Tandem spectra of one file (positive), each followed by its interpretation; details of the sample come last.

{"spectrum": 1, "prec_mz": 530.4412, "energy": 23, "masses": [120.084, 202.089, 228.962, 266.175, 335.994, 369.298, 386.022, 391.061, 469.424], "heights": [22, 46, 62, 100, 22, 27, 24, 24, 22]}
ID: Tentative composition C30H60NO6+. Some main peaks are unassigned, so the spectrum may be mixed. tR 761 s.

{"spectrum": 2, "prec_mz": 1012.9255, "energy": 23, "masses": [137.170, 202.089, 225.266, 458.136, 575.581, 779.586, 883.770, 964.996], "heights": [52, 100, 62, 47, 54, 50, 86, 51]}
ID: Tentative composition C65H122NO6+. Some main peaks are unassigned, so the spectrum may be mixed. tR 756 s.

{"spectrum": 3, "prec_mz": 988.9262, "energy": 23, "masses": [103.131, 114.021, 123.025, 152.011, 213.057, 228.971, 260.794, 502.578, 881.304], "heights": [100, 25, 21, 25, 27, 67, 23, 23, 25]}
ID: Tentative composition C63H122NO6+. Some main peaks are unassigned, so the spectrum may be mixed. tR 760 s.

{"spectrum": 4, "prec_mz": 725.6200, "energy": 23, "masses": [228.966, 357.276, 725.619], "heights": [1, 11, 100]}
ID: A weak lead: CE 22:3, C49H82O2, [M+Na]+. Another ion of the same compound would help confirm this. tR 756 s.
Peak assignments: 357.276 C22H38NaO2+; 725.619 precursor

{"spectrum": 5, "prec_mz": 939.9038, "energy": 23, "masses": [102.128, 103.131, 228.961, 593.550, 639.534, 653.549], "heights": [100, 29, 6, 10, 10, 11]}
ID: Tentative composition C58H119N2O6+. Another ion of the same compound would help confirm this. tR 754 s.
Peak assignments: 102.128 C6H16N+

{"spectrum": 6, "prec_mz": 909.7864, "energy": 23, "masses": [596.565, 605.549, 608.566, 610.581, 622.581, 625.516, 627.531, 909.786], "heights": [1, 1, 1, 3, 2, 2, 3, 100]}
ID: Ion C57H106NaO6+, likely [M+Na]+ of C57H106O6; structure open. tR 761 s.

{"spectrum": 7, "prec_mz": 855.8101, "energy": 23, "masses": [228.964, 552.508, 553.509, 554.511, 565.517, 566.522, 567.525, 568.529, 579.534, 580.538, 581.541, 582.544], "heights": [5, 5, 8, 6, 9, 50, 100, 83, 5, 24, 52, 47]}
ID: Ion formula C52H107N2O6+; adduct and structure open. Another ion of the same compound would help confirm this. tR 753 s.

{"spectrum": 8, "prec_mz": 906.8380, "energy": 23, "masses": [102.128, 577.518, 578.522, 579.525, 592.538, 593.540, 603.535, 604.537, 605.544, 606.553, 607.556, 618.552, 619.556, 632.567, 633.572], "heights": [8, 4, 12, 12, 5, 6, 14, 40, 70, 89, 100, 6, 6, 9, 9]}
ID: Ion formula C57H110NO6+; adduct and structure open. What was isolated is the M+2 isotope of that ion. tR 762 s.

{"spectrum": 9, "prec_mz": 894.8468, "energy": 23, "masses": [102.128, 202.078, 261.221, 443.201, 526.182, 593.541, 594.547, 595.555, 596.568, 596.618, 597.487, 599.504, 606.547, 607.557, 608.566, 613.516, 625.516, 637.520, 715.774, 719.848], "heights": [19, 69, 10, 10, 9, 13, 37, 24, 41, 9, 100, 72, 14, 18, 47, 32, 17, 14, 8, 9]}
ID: Tentative composition C56H112NO6+. tR 753 s.

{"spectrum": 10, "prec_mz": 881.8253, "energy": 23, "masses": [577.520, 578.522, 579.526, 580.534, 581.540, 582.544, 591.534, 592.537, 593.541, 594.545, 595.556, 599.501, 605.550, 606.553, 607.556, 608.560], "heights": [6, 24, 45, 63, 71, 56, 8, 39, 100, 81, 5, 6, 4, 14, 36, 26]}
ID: Ion formula C54H109N2O6+; adduct and structure open. Another ion of the same compound would help confirm this. tR 758 s.

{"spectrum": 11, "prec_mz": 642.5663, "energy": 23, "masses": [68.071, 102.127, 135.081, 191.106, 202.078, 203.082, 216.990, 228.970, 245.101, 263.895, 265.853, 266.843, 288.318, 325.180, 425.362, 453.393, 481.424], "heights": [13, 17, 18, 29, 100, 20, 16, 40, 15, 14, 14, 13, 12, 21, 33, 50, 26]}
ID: Ion formula C38H76NO6+; adduct and structure open. tR 752 s.

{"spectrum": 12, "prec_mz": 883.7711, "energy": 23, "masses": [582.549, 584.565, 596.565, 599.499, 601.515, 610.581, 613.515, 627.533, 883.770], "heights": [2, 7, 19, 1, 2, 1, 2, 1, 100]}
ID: Tentative composition C55H104NaO6+. tR 757 s.

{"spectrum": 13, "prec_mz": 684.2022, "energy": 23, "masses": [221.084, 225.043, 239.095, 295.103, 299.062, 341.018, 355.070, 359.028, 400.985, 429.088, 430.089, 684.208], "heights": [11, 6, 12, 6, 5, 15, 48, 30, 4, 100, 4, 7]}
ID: Likely siloxane background ion. tR 757 s.

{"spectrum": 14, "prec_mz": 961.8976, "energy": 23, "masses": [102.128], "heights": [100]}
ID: Tentative composition C61H118NO6+. Class: Glycerolipids. What was isolated is the M+1 isotope of that ion. tR 755 s.

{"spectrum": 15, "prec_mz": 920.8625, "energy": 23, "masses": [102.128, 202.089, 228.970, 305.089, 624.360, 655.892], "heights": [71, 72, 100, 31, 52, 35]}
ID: Tentative composition C58H114NO6+. Some main peaks are unassigned, so the spectrum may be mixed. tR 757 s.

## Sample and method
Sample origin: Homo sapiens
Instrument: Thermo Orbitrap Exploris 240
Study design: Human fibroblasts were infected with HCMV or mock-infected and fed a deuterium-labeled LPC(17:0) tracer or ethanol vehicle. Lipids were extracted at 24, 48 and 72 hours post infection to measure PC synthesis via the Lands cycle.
Treatment: mock infection
Time: 24 hours post infection
Material: cultured fibroblast cells
Strain: HFF-hTERT fibroblasts
This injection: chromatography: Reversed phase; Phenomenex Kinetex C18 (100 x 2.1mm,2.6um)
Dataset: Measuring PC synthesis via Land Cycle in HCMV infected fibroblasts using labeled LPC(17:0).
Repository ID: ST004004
